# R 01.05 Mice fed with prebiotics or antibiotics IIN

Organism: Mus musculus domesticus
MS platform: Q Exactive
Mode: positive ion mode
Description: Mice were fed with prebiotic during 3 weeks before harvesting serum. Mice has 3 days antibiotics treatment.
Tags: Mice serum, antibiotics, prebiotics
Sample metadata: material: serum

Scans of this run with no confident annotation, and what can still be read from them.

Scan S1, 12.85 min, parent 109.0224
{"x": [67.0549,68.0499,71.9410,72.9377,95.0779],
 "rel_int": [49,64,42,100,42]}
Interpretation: Reads as inorganic or metal-containing ion. This scan alone may not settle the call. Confidence 0.77.

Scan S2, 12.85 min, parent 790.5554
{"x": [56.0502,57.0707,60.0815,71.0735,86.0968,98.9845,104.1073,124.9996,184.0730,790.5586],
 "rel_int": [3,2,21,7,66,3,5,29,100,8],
 "assignment": ["","","C3H10N+","","C5H12N+","","C5H14NO+","C2H6O4P+","C5H15NO4P+","precursor"]}
Interpretation: Tentatively the lipid PC 34:2;O2 (C42H80NO10P, [M+H]+). Confidence 0.64.

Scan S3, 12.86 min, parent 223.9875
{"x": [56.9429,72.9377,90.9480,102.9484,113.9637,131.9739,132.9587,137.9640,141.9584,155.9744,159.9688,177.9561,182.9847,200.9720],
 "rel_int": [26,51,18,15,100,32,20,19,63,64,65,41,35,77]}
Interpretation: Reads as inorganic or metal-containing ion. Confidence 0.80.

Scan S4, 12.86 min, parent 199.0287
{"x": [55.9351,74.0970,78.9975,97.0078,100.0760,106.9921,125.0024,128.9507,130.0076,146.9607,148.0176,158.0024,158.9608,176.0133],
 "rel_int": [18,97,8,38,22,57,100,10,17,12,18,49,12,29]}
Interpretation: Reads as inorganic or metal-containing ion. This scan alone may not settle the call. Confidence 0.77.

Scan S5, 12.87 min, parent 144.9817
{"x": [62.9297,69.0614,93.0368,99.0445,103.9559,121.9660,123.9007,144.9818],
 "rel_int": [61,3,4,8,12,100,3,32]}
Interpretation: Reads as inorganic or metal-containing ion. Confidence 0.80.

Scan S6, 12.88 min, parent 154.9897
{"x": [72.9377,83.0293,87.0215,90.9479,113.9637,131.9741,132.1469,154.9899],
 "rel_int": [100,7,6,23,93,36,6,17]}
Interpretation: Reads as inorganic or metal-containing ion. Confidence 0.80.

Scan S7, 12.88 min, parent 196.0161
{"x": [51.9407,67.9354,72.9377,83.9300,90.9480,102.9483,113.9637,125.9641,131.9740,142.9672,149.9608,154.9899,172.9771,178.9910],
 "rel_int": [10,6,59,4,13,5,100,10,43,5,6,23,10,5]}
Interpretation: Reads as inorganic or metal-containing ion. Confidence 0.80.

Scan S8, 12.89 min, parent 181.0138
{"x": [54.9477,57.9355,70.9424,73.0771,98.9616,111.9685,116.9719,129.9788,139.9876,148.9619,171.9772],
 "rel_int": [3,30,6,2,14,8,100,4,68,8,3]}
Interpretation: Reads as inorganic or metal-containing ion. Confidence 0.80.
